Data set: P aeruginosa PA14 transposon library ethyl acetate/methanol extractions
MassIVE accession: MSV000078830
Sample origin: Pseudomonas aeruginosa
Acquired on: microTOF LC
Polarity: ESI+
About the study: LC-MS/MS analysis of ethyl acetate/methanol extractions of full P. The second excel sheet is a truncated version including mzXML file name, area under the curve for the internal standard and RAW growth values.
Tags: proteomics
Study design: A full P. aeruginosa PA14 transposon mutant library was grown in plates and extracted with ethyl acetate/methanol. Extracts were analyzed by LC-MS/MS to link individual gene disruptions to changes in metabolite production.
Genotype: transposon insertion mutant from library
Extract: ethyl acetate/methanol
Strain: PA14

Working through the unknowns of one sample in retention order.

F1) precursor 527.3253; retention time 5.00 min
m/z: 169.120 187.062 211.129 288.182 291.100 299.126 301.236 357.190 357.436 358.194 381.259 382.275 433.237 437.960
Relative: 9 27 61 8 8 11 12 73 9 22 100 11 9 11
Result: Tentatively Rha-C10-C10, CCCCCCCC(CC(=O)O)OC(=O)CC(CCCCCCC)OC1OC(C)C(O)C(O)C1O or a related isomer (C26H48O9, [M+Na]+). A better scan would help confirm this. Estimated probability 0.52.
Ranked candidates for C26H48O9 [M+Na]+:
  Rha-C10-C10, CCCCCCCC(CC(=O)O)OC(=O)CC(CCCCCCC)OC1OC(C)C(O)C(O)C1O 0.40
  none of these 0.60
Fragment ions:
  433.237: C19H38NaO9+
  381.259: C20H38NaO5+
  301.236: C17H33O4+
  211.129: C10H20NaO3+
  169.120: C8H18NaO2+

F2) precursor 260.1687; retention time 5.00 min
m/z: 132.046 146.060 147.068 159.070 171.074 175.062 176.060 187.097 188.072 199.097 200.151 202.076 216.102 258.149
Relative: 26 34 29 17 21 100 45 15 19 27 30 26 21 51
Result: Reads as calcium adduct ion (CaC15H26N+). A better scan would help confirm this. Estimated probability 0.68.

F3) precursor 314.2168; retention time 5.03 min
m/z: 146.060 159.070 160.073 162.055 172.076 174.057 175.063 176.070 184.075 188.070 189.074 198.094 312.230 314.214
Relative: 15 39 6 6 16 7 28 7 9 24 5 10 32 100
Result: Ion C20H28NO2+, likely [M+H]+ of C20H27NO2; structure open. Estimated probability 0.71.
Ranked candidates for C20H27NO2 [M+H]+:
  1-hydroxy-2-[(Z)-undec-4-enyl]quinolin-4-one, CCCCCCC=CCCCc1cc(=O)c2ccccc2n1O 0.07
  1-methoxy-3-methyl-2-[(E)-non-2-enyl]quinolin-4-one, CCCCCCC=CCc1c(C)c(=O)c2ccccc2n1OC 0.05
  none of these 0.88
Fragment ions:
  314.214: C20H28NO2+ precursor
  198.094: C13H12NO+
  188.070: C11H10NO2+
  184.075: C12H10NO+
  176.070: C10H10NO2+
  172.076: C11H10NO+
  162.055: C9H8NO2+
  146.060: C9H8NO+

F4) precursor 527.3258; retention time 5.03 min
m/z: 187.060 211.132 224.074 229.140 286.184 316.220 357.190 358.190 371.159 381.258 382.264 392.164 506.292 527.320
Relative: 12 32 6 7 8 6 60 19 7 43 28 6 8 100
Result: Tentatively Rha-C10-C10, CCCCCCCC(CC(=O)O)OC(=O)CC(CCCCCCC)OC1OC(C)C(O)C(O)C1O or a related isomer (C26H48O9, [M+Na]+). A better scan would help confirm this. Estimated probability 0.58.
Ranked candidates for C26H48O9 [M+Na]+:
  Rha-C10-C10, CCCCCCCC(CC(=O)O)OC(=O)CC(CCCCCCC)OC1OC(C)C(O)C(O)C1O 0.40
  none of these 0.60
Fragment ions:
  527.320: C26H48NaO9+ precursor
  381.258: C20H38NaO5+
  229.140: C10H22NaO4+

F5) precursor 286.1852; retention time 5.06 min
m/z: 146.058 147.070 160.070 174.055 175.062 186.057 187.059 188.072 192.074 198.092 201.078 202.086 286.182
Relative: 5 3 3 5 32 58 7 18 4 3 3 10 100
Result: Reads as calcium adduct ion (CaC15H29NNa+). Estimated probability 0.79.

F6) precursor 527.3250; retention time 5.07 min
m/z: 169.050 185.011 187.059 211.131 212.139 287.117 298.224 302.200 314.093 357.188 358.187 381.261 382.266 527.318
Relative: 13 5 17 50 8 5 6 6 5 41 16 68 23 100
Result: [M+Na]+ of C26H48O9; probably Rha-C10-C10, CCCCCCCC(CC(=O)O)OC(=O)CC(CCCCCCC)OC1OC(C)C(O)C(O)C1O or a near isomer. Likely class: Fatty Acyls. Estimated probability 0.78.
Ranked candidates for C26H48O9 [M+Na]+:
  Rha-C10-C10, CCCCCCCC(CC(=O)O)OC(=O)CC(CCCCCCC)OC1OC(C)C(O)C(O)C1O 0.78
  none of these 0.22
Fragment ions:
  527.318: C26H48NaO9+ precursor
  381.261: C20H38NaO5+
  169.050: C8H9O4+

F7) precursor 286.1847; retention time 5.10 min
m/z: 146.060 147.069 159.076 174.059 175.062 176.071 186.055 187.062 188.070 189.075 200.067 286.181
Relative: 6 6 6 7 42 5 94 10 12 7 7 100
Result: Reads as calcium adduct ion (CaC15H29NNa+). Estimated probability 0.79.

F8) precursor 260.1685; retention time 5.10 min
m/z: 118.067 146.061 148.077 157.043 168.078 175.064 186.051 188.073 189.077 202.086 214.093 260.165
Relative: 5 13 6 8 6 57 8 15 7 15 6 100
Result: Ion C16H22NO2+, likely [M+H]+ of C16H21NO2; structure open. Estimated probability 0.71.
Ranked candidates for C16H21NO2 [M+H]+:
  2-heptyl-3-hydroxy-4(1H)-Quinolone, CCCCCCCc1nc2ccccc2c(O)c1O 0.23
  none of these 0.77
Fragment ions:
  260.165: C16H22NO2+ precursor
  202.086: C12H12NO2+
  148.077: C9H10NO+
  146.061: C9H8NO+
  118.067: C8H8N+

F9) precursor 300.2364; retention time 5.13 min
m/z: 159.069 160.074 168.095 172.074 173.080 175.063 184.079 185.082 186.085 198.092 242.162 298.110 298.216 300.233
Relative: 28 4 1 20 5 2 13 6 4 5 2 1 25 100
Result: [M+H]+ of C20H29NO; probably 2-Undecyl-4(1H)-quinolinone, CCCCCCCCCCCc1cc(=O)c2ccccc2[nH]1 or a near isomer.

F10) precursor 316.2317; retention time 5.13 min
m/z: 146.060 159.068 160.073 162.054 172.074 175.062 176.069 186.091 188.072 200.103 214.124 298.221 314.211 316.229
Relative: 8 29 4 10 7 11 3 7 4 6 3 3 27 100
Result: Ion C20H30NO2+, likely [M+H]+ of C20H29NO2; structure open. Estimated probability 0.70.
Fragment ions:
  316.229: C20H30NO2+ precursor
  214.124: C14H16NO+
  188.072: C11H10NO2+
  186.091: C12H12NO+
  176.069: C10H10NO2+
  172.074: C11H10NO+
  162.054: C9H8NO2+
  146.060: C9H8NO+

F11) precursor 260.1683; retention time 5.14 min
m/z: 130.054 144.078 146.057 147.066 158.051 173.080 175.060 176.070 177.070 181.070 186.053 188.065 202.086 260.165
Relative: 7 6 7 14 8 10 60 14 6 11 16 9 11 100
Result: Reads as calcium adduct ion (CaC15H26N+). A better scan would help confirm this. Estimated probability 0.65.

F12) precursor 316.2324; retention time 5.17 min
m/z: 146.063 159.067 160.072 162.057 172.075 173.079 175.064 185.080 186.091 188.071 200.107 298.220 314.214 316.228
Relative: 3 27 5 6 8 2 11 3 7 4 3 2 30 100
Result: Tentative composition C20H30NO2+. Estimated probability 0.77.
Fragment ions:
  316.228: C20H30NO2+ precursor
  298.220: C20H28NO+
  200.107: C13H14NO+
  188.071: C11H10NO2+
  186.091: C12H12NO+
  172.075: C11H10NO+

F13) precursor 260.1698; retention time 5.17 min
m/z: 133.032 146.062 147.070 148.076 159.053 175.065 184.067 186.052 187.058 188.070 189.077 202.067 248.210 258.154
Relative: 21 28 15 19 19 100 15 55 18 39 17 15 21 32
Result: Reads as calcium adduct ion (CaC15H26N+). A better scan would help confirm this. Estimated probability 0.70.

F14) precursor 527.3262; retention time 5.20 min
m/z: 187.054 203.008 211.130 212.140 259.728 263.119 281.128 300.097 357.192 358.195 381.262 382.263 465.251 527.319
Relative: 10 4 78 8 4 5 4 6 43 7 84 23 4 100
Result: [M+Na]+ of C26H48O9; probably Rha-C10-C10, CCCCCCCC(CC(=O)O)OC(=O)CC(CCCCCCC)OC1OC(C)C(O)C(O)C1O or a near isomer. Likely class: Fatty Acyls. Estimated probability 0.78.
Ranked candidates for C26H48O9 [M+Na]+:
  Rha-C10-C10, CCCCCCCC(CC(=O)O)OC(=O)CC(CCCCCCC)OC1OC(C)C(O)C(O)C1O 0.78
  none of these 0.22

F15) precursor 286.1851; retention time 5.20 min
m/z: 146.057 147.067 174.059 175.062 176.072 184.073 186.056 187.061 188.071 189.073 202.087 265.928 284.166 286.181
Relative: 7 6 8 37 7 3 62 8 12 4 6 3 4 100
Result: Reads as calcium adduct ion (CaC15H29NNa+). Estimated probability 0.79.

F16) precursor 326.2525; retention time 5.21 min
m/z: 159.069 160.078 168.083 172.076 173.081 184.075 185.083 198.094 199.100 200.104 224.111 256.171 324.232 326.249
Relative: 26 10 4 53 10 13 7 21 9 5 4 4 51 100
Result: Ion C22H32NO+, likely [M+H]+ of C22H31NO; structure open. Estimated probability 0.71.
Ranked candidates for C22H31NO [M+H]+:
  3-[(E)-dodec-1-enyl]-2-methyl-1H-quinolin-4-one, CCCCCCCCCCC=Cc1c(C)[nH]c2ccccc2c1=O 0.14
  2-[(E)-tridec-4-enyl]-1H-quinolin-4-one, CCCCCCCCC=CCCCc1cc(=O)c2ccccc2[nH]1 0.07
  2-[(Z)-dodec-5-enyl]-1-methylquinolin-4-one, CCCCCCC=CCCCCc1cc(=O)c2ccccc2n1C 0.05
  2-[(E)-dodec-1-enyl]-1-methylquinolin-4-one, CCCCCCCCCCC=Cc1cc(=O)c2ccccc2n1C 0.04
  1-ethyl-2-[(E)-undec-1-enyl]quinolin-4-one, CCCCCCCCCC=Cc1cc(=O)c2ccccc2n1CC 0.03
  none of these 0.67
Fragment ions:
  326.249: C22H32NO+ precursor
  256.171: C17H22NO+
  184.075: C12H10NO+
  172.076: C11H10NO+
  160.078: C10H10NO+

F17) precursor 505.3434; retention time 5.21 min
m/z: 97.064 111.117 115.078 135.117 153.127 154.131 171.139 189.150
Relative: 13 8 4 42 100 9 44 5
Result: [M+H]+ of C26H48O9; probably Rha-C10-C10, CCCCCCCC(CC(=O)O)OC(=O)CC(CCCCCCC)OC1OC(C)C(O)C(O)C1O or a near isomer. Likely class: Fatty Acyls. Estimated probability 0.78.
Ranked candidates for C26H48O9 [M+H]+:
  Rha-C10-C10, CCCCCCCC(CC(=O)O)OC(=O)CC(CCCCCCC)OC1OC(C)C(O)C(O)C1O 0.78
  none of these 0.22
Fragment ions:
  189.150: C10H21O3+
  171.139: C10H19O2+
  153.127: C10H17O+
  135.117: C10H15+
  111.117: C8H15+
  97.064: C6H9O+

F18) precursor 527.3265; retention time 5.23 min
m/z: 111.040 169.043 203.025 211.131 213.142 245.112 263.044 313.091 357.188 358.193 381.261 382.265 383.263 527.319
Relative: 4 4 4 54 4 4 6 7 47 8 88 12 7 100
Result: [M+Na]+ of C26H48O9; probably Rha-C10-C10, CCCCCCCC(CC(=O)O)OC(=O)CC(CCCCCCC)OC1OC(C)C(O)C(O)C1O or a near isomer. Likely class: Fatty Acyls. Estimated probability 0.77.
Ranked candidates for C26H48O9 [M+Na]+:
  Rha-C10-C10, CCCCCCCC(CC(=O)O)OC(=O)CC(CCCCCCC)OC1OC(C)C(O)C(O)C1O 0.77
  none of these 0.23
Fragment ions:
  527.319: C26H48NaO9+ precursor
  381.261: C20H38NaO5+
  313.091: C12H18NaO8+
  111.040: C4H8NaO2+

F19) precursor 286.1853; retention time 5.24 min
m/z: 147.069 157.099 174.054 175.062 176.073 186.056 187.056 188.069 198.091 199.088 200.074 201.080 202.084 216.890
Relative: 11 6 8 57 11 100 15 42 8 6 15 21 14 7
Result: Reads as calcium adduct ion (CaC15H29NNa+). Estimated probability 0.79.

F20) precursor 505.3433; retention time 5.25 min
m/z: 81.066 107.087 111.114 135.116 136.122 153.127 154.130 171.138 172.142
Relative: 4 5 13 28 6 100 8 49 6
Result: [M+H]+ of C26H48O9; probably Rha-C10-C10, CCCCCCCC(CC(=O)O)OC(=O)CC(CCCCCCC)OC1OC(C)C(O)C(O)C1O or a near isomer. Likely class: Fatty Acyls. Estimated probability 0.80.
Ranked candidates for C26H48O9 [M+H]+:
  Rha-C10-C10, CCCCCCCC(CC(=O)O)OC(=O)CC(CCCCCCC)OC1OC(C)C(O)C(O)C1O 0.80
  none of these 0.20
Fragment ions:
  171.138: C10H19O2+
  153.127: C10H17O+
  135.116: C10H15+
  107.087: C8H11+

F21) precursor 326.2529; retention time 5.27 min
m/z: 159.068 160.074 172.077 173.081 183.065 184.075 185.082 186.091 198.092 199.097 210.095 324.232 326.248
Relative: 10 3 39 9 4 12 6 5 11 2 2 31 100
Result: Ion C22H32NO+, likely [M+H]+ of C22H31NO; structure open. Estimated probability 0.72.
Ranked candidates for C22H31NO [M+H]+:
  3-[(E)-dodec-1-enyl]-2-methyl-1H-quinolin-4-one, CCCCCCCCCCC=Cc1c(C)[nH]c2ccccc2c1=O 0.14
  2-[(E)-tridec-4-enyl]-1H-quinolin-4-one, CCCCCCCCC=CCCCc1cc(=O)c2ccccc2[nH]1 0.07
  2-[(Z)-dodec-5-enyl]-1-methylquinolin-4-one, CCCCCCC=CCCCCc1cc(=O)c2ccccc2n1C 0.05
  2-[(E)-dodec-1-enyl]-1-methylquinolin-4-one, CCCCCCCCCCC=Cc1cc(=O)c2ccccc2n1C 0.04
  1-ethyl-2-[(E)-undec-1-enyl]quinolin-4-one, CCCCCCCCCC=Cc1cc(=O)c2ccccc2n1CC 0.03
  none of these 0.67
Fragment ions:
  326.248: C22H32NO+ precursor
  198.092: C13H12NO+
  186.091: C12H12NO+
  184.075: C12H10NO+
  172.077: C11H10NO+
  160.074: C10H10NO+

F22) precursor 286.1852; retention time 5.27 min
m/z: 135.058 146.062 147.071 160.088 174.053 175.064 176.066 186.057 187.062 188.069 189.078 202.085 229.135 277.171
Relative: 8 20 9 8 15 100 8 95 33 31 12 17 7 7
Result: Reads as calcium adduct ion (CaC17H28N+). Estimated probability 0.68.

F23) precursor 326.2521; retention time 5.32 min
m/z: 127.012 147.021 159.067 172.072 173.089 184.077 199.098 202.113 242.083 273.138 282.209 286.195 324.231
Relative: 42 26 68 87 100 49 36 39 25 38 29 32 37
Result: Tentative composition C22H32NO+. A better scan would help confirm this.

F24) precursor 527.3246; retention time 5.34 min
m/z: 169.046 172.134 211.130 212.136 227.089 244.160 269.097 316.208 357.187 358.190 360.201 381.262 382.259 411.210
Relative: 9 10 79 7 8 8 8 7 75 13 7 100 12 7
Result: [M+Na]+ of C26H48O9; probably Rha-C10-C10, CCCCCCCC(CC(=O)O)OC(=O)CC(CCCCCCC)OC1OC(C)C(O)C(O)C1O or a near isomer. Likely class: Fatty Acyls. Estimated probability 0.77.
Ranked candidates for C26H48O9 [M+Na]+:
  Rha-C10-C10, CCCCCCCC(CC(=O)O)OC(=O)CC(CCCCCCC)OC1OC(C)C(O)C(O)C1O 0.77
  none of these 0.23
Fragment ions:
  381.262: C20H38NaO5+
  211.130: C10H20NaO3+
  169.046: C6H10NaO4+

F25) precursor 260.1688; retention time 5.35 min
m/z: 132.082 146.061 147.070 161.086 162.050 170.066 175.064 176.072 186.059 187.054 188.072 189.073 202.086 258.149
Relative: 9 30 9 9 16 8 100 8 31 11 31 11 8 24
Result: [M+H]+ of C16H21NO2; best candidate, uncertain: 2-heptyl-3-hydroxy-4(1H)-Quinolone, CCCCCCCc1nc2ccccc2c(O)c1O. Estimated probability 0.53.
Ranked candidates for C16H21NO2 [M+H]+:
  2-heptyl-3-hydroxy-4(1H)-Quinolone, CCCCCCCc1nc2ccccc2c(O)c1O 0.53
  none of these 0.47
Fragment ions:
  202.086: C12H12NO2+
  188.072: C11H10NO2+
  176.072: C10H10NO2+
  146.061: C9H8NO+
  132.082: C9H10N+

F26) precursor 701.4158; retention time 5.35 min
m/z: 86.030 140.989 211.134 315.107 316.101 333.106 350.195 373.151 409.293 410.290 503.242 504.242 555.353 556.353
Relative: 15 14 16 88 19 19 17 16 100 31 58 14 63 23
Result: Tentative composition C34H62NaO13+. A better scan would help confirm this. Estimated probability 0.64.
Fragment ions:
  503.242: C22H40NaO11+
  211.134: C12H19O3+

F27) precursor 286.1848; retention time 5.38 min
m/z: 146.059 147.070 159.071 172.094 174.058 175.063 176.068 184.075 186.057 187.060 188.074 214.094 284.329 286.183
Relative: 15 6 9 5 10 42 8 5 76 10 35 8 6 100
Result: Reads as calcium adduct ion (CaC17H28N+). Estimated probability 0.81.

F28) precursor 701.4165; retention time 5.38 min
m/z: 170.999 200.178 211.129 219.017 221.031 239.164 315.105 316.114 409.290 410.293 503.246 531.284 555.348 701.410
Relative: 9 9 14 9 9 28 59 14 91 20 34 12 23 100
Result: Ion C34H62NaO13+, likely [M+Na]+ of C34H62O13; structure open. Estimated probability 0.92.
Ranked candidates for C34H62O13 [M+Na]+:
  CCCCCCCCCC(CC(=O)O)OC(=O)CC(CCCCCCC)OC1OC(C)C(O)C(O)C1OC1OC(C)C(O)C(O)C1O 0.30
  none of these 0.70
Fragment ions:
  701.410: C34H62NaO13+ precursor
  555.348: C28H52NaO9+
  531.284: C26H43O11+
  221.031: C7H9O8+
  211.129: C10H20NaO3+

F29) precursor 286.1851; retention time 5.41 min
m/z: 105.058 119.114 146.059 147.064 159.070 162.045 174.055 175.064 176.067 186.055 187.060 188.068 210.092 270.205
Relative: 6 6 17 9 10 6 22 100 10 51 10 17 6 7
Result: Reads as calcium adduct ion (CaC15H29NNa+). A better scan would help confirm this. Estimated probability 0.77.
